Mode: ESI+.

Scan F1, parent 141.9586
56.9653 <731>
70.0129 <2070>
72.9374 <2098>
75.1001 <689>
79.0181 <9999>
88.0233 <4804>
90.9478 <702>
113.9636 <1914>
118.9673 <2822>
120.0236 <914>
Reads as inorganic or metal-containing ion. Eluted at 4.9 min.

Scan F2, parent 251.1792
67.0545 <757> [C5H7+]
81.0701 <2297> [C6H9+]
93.0699 <806> [C7H9+]
95.0858 <812> [C7H11+]
121.1016 <847> [C9H13+]
155.0859 <857> [C12H11+]
159.1174 <809> [C12H15+]
195.1167 <2734> [C15H15+]
209.1329 <835> [C16H17+]
251.1801 <9999> [C19H23+ (precursor)]
Best ion formula, uncertain: C19H23+. Eluted at 4.0 min.
Ranked candidates for C19H22 [M+H]+: C=CC(C)=CCC1=C(C)CCC(c2ccccc2)=C1 (0.09) | C=C1C2C=C3CC4C5C(C6C=C6C)CC(C2)C4(C)C135 (0.04) | none of these (0.87)

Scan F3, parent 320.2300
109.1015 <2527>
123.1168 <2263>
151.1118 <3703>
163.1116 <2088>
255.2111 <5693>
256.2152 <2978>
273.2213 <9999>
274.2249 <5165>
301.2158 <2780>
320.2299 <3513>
Ion C20H31O3+, likely [M+H]+ of C20H30O3; structure open. What was isolated is the M+1 isotope of that ion. Eluted at 5.1 min.

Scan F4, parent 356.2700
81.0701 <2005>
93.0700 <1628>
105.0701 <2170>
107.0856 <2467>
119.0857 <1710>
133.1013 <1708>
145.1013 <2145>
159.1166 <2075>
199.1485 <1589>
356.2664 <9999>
Low-mass fragments fit 159.1166 C12H15+, 145.1013 C11H13+, 133.1013 C10H13+, 119.0857 C9H11+, 107.0856 C8H11+, 105.0701 C8H9+, 93.0700 C7H9+, 81.0701 C6H9+. Formula candidates: C22H34N3O+ (100% of fragment height). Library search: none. Eluted at 4.2 min.

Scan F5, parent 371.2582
81.0701 <1622> [C6H9+]
119.0856 <2108> [C9H11+]
145.1012 <2320> [C11H13+]
159.1176 <2228> [C12H15+]
211.1480 <2278> [C16H19+]
313.1805 <2522> [C20H25O3+]
331.1909 <4050>
335.2365 <5117> [C24H31O+]
353.2474 <9999> [C24H33O2+]
371.2586 <6230> [C24H35O3+ (precursor)]
Ion C24H35O3+, likely [M+H-2H2O]+ of C24H38O5; structure open. Eluted at 4.6 min.
Ranked candidates for C24H38O5 [M+H-2H2O]+: CC(CCC(=O)O)C1CCC2C3C(=CC(O)C12C)C1(C)CCC(O)CC1CC3O (0.12) | CC(CCC(=O)O)C1CCC2C3C(=O)C(O)C4CC(O)CCC4(C)C3CCC12C (0.10) | CC(CCC(=O)O)C1CCC2C3C(O)C=C4CC(O)CCC4(C)C3C(O)CC12C (0.03) | none of these (0.75)

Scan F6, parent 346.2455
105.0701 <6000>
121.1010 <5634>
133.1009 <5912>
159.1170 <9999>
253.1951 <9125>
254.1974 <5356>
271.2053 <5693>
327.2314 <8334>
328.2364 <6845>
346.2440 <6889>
Best ion formula, uncertain: C22H33O3+. What was isolated is the M+1 isotope of that ion. Eluted at 4.7 min.

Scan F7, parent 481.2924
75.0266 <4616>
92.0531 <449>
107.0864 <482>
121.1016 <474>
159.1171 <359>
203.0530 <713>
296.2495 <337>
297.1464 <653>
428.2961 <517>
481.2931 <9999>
Best ion formula, uncertain: C28H42NaO5+. This ion alone may not settle the call. Eluted at 5.1 min.

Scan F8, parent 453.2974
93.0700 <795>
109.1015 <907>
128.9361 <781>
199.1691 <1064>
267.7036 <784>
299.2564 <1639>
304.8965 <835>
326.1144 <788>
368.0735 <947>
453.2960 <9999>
Best ion formula, uncertain: C22H46O7P+. This scan alone may not settle the call. Eluted at 6.0 min.

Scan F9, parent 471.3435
71.0859 <454> [C5H11+]
71.9951 <368>
81.1018 <337>
98.9844 <864>
155.0102 <2226>
156.0138 <652>
173.0211 <538> [C8H6NaO3+]
471.3472 <9999> [C28H48NaO4+ (precursor)]
Best ion formula, uncertain: C28H48NaO4+. This scan alone may not settle the call. Eluted at 6.7 min.

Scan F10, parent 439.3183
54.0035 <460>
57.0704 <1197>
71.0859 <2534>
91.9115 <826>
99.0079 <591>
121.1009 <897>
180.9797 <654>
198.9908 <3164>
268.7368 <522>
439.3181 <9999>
Best ion formula, uncertain: C27H44NaO3+. This ion alone may not settle the call. Eluted at 6.7 min.

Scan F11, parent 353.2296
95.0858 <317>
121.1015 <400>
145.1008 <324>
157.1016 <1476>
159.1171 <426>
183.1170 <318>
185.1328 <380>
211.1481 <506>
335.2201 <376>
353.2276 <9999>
Mass differences fit H2O to 335.2201. Low-mass fragments fit 159.1171 C12H15+, 157.1016 C12H13+, 145.1008 C11H13+, 121.1015 C9H13+, 95.0858 C7H11+. Formula candidates: C18H34NaO5+ (73% of fragment height). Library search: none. Eluted at 4.9 min.

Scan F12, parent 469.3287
57.0703 <329>
69.0704 <336>
83.0855 <533> [C6H11+]
97.1012 <476> [C7H13+]
98.9842 <3835> [H4O4P+]
155.0105 <9999> [C3H8O5P+]
173.0212 <1266> [C3H10O6P+]
229.0476 <1451> [C6H14O7P+]
429.2985 <2871> [C20H46O7P+]
469.3315 <4775> [C23H50O7P+ (precursor)]
Best ion formula, uncertain: C23H50O7P+. Eluted at 6.7 min.

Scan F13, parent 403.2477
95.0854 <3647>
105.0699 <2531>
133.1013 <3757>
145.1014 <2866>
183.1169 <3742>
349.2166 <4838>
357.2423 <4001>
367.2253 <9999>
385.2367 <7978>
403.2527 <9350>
Mass differences fit H2O to 385.2367, CH2O2 to 357.2423, 3 H2O to 349.2166. Low-mass fragments fit 145.1014 C11H13+, 133.1013 C10H13+, 105.0699 C8H9+, 95.0854 C7H11+. Formula: undetermined. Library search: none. Eluted at 4.5 min.

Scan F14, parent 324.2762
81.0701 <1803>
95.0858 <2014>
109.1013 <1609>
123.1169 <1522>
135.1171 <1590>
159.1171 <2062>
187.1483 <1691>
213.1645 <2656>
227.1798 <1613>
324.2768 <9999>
Best ion formula, uncertain: C24H35+. What was isolated is the M+1 isotope of that ion. Eluted at 6.7 min.

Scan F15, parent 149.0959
69.9482 <417>
79.0547 <641> [C6H7+]
93.0700 <2527> [C7H9+]
105.0700 <729> [C8H9+]
107.0854 <881> [C8H11+]
121.0284 <889>
121.1011 <2937> [C9H13+]
149.0962 <9999> [C10H13O+ (precursor)]
Ion C10H13O+, likely [M+H]+ of C10H12O; structure open. Eluted at 5.6 min.
Ranked candidates for C10H12O [M+H]+: Mesitaldehyde, Cc1cc(C)c(C=O)c(C)c1 (0.09) | Cuminaldehyde, CC(C)c1ccc(C=O)cc1 (0.03) | 2,4,5-trimethylbenzaldehyde, Cc1cc(C)c(C=O)cc1C (0.03) | none of these (0.85)

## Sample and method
Organism or sample type: Rattus norvegicus
Mass spectrometer: Q Exactive
Preparation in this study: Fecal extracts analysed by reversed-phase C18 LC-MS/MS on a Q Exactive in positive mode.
Sample: material: feces; setting: chronic disruption of rhythms; treatment: control diet
Project: ONR Primary - Rat - fecal
